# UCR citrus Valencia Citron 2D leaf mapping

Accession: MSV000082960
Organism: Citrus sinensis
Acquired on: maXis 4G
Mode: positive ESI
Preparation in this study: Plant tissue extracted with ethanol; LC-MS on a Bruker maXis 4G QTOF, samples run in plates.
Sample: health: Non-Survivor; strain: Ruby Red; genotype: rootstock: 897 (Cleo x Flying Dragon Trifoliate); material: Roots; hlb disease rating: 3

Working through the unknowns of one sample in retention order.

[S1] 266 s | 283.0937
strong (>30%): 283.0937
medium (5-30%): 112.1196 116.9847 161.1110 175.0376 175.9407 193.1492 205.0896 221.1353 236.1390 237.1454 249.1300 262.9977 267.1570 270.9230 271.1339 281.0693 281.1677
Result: Ion formula probably C15H16NaO4+. This ion alone may not settle the call.

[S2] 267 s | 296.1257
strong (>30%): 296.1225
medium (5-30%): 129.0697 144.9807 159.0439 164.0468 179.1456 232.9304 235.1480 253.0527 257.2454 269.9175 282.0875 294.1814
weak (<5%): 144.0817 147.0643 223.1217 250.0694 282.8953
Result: The ion is C16H19NNaO3+. This ion alone may not settle the call.

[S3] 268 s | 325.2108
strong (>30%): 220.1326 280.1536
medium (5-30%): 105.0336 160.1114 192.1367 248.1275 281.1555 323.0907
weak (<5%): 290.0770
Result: Ion formula probably C17H29N2O4+. A better scan would help confirm this. Confidence 0.70.
Peak assignments: 105.0336 C7H5O+ | 160.1114 C11H14N+ loss of C6H15NO4 | 192.1367 C12H18NO+ loss of C5H11NO3 | 220.1326 C13H18NO2+ loss of C4H11NO2 | 248.1275 C14H18NO3+ loss of C3H11NO | 280.1536 C15H22NO4+ loss of C2H7N
Chance of each structure for C17H25NO4 [M+NH4]+: COCC(=O)N(c1c(C)cccc1C)C(C)C(=O)OC(C)C: 21% | something else: 79%

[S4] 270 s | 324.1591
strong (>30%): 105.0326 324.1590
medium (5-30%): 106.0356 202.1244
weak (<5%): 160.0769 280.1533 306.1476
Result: Ion formula probably C20H22NO3+. Confidence 0.52.
Peak assignments: 105.0326 C7H5O+ | 306.1476 C20H20NO2+ loss of H2O | 324.1590 precursor

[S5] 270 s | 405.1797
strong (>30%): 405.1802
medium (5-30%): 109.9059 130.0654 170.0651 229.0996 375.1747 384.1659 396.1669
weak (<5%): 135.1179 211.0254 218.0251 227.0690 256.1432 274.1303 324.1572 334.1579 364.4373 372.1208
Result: Ion formula probably C24H25N2O4+. A better scan would help confirm this.

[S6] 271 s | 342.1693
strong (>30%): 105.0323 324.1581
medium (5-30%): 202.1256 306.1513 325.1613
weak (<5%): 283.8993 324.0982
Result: The ion is C20H24NO4+. A better scan would help confirm this. Confidence 0.98.
Peak assignments: 105.0323 C7H5O+ | 324.1581 C20H22NO3+ loss of H2O

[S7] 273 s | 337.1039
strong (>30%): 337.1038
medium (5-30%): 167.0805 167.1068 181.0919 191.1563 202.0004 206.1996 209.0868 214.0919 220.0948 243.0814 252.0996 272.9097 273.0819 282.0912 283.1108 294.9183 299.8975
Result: Ion formula probably C18H18NaO5+. This ion alone may not settle the call.

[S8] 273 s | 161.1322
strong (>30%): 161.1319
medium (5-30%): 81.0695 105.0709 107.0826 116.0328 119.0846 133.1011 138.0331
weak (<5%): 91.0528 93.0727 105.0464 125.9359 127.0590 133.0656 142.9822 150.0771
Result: The ion is C12H17+. A better scan would help confirm this. Confidence 0.98.
Peak assignments: 81.0695 C6H9+ loss of C6H8 | 91.0528 C7H7+ loss of C5H10 | 105.0709 C8H9+ loss of C4H8 | 119.0846 C9H11+ loss of C3H6 | 133.1011 C10H13+ loss of C2H4 | 161.1319 precursor

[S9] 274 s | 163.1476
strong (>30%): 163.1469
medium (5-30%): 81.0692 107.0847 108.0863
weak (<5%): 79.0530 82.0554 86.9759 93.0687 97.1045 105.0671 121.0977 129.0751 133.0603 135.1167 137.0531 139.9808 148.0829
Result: The ion is C12H19+. A better scan would help confirm this. Confidence 0.98.
Peak assignments: 79.0530 C6H7+ loss of C6H12 | 81.0692 C6H9+ loss of C6H10 | 93.0687 C7H9+ loss of C5H10 | 107.0847 C8H11+ loss of C4H8 | 135.1167 C10H15+ loss of C2H4 | 163.1469 precursor

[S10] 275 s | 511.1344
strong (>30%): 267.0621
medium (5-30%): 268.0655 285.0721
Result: Ion formula probably C28H24NaO8+. Confidence 0.67.
Peak assignments: 285.0721 C14H14NaO5+

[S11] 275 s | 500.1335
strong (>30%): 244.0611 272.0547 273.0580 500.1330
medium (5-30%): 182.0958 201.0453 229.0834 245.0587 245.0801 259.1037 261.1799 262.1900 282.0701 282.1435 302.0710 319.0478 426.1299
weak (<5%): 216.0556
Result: Ion formula probably C28H22NO8+. Confidence 0.54.
Peak assignments: 182.0958 C13H12N+ | 229.0834 C14H13O3+ | 244.0611 C13H10NO4+ | 245.0587 C17H9O2+ | 245.0801 C14H13O4+ | 272.0547 C14H10NO5+ | 273.0580 C11H13O8+ | 426.1299 C26H20NO5+ loss of C2H2O3 | 500.1330 precursor

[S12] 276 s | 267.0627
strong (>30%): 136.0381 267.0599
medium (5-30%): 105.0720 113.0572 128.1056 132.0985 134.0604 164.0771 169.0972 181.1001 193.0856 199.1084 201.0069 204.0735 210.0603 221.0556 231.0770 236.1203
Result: The ion is C14H12NaO4+. This ion alone may not settle the call.

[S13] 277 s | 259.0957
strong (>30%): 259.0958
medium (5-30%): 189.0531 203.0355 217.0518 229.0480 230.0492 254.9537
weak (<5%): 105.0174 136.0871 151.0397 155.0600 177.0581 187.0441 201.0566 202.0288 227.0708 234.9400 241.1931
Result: Ion formula probably C15H15O4+.

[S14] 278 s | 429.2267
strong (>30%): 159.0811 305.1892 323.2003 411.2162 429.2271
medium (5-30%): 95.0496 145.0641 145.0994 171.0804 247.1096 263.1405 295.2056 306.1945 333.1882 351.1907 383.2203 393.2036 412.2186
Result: Likely formula C25H32O6 ([M+H]+, ion C25H33O6+). Confidence 0.79.
Peak assignments: 95.0496 C6H7O+ | 145.0641 C10H9O+ | 145.0994 C11H13+ | 159.0811 C11H11O+ | 171.0804 C12H11O+ | 263.1405 C19H19O+ loss of C6H14O5 | 295.2056 C21H27O+ loss of C4H6O5 | 305.1892 C22H25O+ loss of C3H8O5 | 323.2003 C22H27O2+ loss of C3H6O4 | 383.2203 C24H31O4+ loss of CH2O2 | 393.2036 C25H29O4+ loss of 2 H2O | 411.2162 C25H31O5+ loss of H2O | 429.2271 precursor

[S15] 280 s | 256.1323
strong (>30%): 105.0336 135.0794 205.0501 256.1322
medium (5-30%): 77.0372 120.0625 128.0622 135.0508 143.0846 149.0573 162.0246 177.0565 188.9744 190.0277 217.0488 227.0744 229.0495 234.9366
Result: Ion formula probably C16H18NO2+. Confidence 0.81.
Peak assignments: 77.0372 C6H5+ loss of C10H13NO2 | 105.0336 C7H5O+ loss of C9H13NO | 135.0794 C9H11O+ loss of C7H7NO | 143.0846 C11H11+ loss of C5H7NO2 | 256.1322 precursor

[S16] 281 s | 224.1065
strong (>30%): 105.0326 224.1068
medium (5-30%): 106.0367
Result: Ion formula probably C15H14NO+. Confidence 0.83.
Peak assignments: 105.0326 C7H5O+ loss of C8H9N | 224.1068 precursor

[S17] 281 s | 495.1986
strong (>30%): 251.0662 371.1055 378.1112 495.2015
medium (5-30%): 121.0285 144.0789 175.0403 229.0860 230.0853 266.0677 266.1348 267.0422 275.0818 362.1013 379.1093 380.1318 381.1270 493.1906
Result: Ion formula probably C26H32NaO8+. A better scan would help confirm this. Confidence 0.78.
Peak assignments: 121.0285 C7H5O2+ | 229.0860 C14H13O3+ | 251.0662 C14H12NaO3+ | 371.1055 C18H20NaO7+ loss of C8H12O | 381.1270 C20H22NaO6+ loss of C6H10O2 | 495.2015 precursor

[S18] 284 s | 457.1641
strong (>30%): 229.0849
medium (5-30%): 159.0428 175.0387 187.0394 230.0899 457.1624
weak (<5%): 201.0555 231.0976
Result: Ion formula probably C28H25O6+. This ion alone may not settle the call. Confidence 0.87.
Peak assignments: 159.0428 C10H7O2+ | 175.0387 C10H7O3+ | 187.0394 C11H7O3+ | 201.0555 C12H9O3+ | 229.0849 C14H13O3+ | 457.1624 precursor

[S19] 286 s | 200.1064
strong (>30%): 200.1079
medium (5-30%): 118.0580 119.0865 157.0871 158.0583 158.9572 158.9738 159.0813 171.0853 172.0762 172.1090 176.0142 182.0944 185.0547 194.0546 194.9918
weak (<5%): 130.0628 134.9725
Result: Ion formula probably C13H14NO+.

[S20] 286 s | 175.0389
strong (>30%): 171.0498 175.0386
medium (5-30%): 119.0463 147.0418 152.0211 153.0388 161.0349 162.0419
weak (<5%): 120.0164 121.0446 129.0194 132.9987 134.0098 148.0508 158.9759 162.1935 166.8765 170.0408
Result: The ion is C10H7O3+. A better scan would help confirm this.

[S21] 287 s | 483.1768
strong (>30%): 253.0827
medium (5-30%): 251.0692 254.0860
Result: Ion formula probably C28H28NaO6+. Confidence 0.63.
Peak assignments: 253.0827 C14H14NaO3+

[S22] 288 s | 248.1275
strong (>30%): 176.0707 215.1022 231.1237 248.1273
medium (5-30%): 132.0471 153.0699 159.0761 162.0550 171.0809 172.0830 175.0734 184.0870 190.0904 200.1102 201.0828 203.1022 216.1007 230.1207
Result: Ion formula probably C14H18NO3+.

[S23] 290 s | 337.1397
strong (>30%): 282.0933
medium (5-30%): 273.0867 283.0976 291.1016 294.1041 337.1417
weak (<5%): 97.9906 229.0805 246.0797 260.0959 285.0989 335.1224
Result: The ion is C19H22NaO4+. This ion alone may not settle the call. Some main peaks are unassigned, so the spectrum may be mixed.

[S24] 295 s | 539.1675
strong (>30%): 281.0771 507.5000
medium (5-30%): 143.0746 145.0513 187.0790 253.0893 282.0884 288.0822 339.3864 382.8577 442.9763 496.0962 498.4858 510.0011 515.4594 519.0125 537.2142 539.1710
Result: Ion formula probably C30H28NaO8+. A better scan would help confirm this. Some main peaks are unassigned, so the spectrum may be mixed.

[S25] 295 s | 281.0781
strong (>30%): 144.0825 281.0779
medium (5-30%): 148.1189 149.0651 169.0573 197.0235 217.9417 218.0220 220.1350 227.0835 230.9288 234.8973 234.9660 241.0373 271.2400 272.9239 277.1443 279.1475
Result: The ion is C15H14NaO4+. This ion alone may not settle the call. Some main peaks are unassigned, so the spectrum may be mixed.
